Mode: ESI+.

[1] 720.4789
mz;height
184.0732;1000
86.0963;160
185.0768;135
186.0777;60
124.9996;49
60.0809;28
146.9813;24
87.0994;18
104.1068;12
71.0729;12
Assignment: Ion formula probably C37H71NO10P+. Estimated probability 0.75. CE 27.5.
Assigned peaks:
86.0963 = C5H12N+
124.9996 = C2H6O4P+

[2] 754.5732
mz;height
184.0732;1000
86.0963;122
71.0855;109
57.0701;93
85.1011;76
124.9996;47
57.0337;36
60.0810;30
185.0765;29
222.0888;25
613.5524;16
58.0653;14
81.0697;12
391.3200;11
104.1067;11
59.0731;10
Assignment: Ion formula probably C43H81NO7P+. The call may need more than this one scan. Estimated probability 0.65. CE 27.5.
Assigned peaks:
57.0701 = C4H9+
71.0855 = C5H11+
85.1011 = C6H13+
86.0963 = C5H12N+
124.9996 = C2H6O4P+

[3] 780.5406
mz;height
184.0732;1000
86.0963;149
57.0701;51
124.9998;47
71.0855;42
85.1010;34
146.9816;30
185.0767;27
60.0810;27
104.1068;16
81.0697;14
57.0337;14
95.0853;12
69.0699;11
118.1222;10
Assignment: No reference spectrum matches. Formula: undetermined. Small ions: 86.0963 C5H12N+, 57.0701 C4H9+. CE 27.5.

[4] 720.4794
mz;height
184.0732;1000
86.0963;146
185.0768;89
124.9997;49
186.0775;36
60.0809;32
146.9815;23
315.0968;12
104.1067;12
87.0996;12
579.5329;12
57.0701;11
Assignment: Ion formula probably C37H71NO10P+. Estimated probability 0.75. CE 27.5.
Assigned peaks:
86.0963 = C5H12N+
124.9997 = C2H6O4P+

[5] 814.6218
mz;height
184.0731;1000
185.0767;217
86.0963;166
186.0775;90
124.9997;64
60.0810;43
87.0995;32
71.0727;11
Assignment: Probably PC 38:3, C46H86NO8P, as [M+H]+. What was isolated is the M+2 isotope of that ion. Estimated probability 0.77. CE 27.5.

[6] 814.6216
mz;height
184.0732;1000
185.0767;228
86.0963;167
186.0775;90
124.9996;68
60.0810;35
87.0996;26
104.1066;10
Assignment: Tentatively the lipid PC 38:3 (C46H86NO8P, [M+H]+). What was isolated is the M+2 isotope of that ion. Estimated probability 0.64. CE 27.5.

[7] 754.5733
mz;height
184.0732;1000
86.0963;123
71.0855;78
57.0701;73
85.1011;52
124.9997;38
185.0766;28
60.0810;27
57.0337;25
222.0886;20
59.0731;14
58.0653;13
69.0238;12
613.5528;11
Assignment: The ion is C43H81NO7P+. This scan alone may not settle the call. Estimated probability 0.93. CE 27.5.
Assigned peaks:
57.0701 = C4H9+
71.0855 = C5H11+
85.1011 = C6H13+
86.0963 = C5H12N+

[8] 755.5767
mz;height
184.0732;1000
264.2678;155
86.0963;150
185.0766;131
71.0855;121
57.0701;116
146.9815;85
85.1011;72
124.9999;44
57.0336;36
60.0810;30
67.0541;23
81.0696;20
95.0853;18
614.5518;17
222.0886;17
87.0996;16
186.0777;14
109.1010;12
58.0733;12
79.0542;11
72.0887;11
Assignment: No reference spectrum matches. Formula: undetermined. Small ions: 86.0963 C5H12N+, 85.1011 C6H13+, 71.0855 C5H11+, 57.0701 C4H9+. CE 27.5.

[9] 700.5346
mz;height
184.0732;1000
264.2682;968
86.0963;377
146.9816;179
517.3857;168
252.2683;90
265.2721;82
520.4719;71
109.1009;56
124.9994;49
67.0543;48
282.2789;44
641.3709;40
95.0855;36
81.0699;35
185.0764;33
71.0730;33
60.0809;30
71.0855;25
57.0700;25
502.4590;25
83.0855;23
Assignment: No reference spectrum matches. Formula: undetermined. Small ions: 109.1009 C8H13+, 86.0963 C5H12N+. CE 27.5.

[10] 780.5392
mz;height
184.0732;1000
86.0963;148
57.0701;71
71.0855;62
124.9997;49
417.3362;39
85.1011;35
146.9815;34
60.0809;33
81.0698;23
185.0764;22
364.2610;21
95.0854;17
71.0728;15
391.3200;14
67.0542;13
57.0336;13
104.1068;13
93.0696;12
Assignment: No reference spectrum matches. Formula: undetermined. Small ions: 86.0963 C5H12N+, 71.0855 C5H11+, 57.0701 C4H9+. CE 27.5.

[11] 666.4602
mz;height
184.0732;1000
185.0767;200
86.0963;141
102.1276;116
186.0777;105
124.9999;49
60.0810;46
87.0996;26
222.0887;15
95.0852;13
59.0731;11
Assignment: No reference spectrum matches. Formula: undetermined. Small ions: 102.1276 C6H16N+, 86.0963 C5H12N+. CE 27.5.

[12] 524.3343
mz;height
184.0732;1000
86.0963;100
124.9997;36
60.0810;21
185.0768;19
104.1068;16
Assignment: Ion C25H51NO8P+, likely [M+H]+ of C25H50NO8P; structure open. Class: Glycerophospholipids. Estimated probability 0.82. CE 27.5.
Assigned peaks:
86.0963 = C5H12N+

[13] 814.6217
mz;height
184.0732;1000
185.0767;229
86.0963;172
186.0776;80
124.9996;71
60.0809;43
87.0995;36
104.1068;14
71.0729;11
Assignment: Probably PC 38:3, C46H86NO8P, as [M+H]+. What was isolated is the M+2 isotope of that ion. Estimated probability 0.75. CE 27.5.

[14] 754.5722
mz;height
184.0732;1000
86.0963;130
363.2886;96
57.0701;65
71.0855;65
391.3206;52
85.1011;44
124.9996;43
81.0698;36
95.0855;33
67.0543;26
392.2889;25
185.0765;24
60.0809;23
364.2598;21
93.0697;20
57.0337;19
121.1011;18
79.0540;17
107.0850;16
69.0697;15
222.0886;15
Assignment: Ion formula probably C43H81NO7P+. This scan alone may not settle the call. Estimated probability 0.82. CE 27.5.
Assigned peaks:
57.0701 = C4H9+
71.0855 = C5H11+
85.1011 = C6H13+
86.0963 = C5H12N+
124.9996 = C2H6O4P+
363.2886 = C23H39O3+
391.3206 = C25H43O3+

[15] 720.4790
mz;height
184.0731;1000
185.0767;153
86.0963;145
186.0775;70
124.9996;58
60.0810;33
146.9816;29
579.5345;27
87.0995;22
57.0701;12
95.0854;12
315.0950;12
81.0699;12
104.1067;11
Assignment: Ion formula probably C37H71NO10P+. Estimated probability 0.75. CE 27.5.
Assigned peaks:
86.0963 = C5H12N+
124.9996 = C2H6O4P+
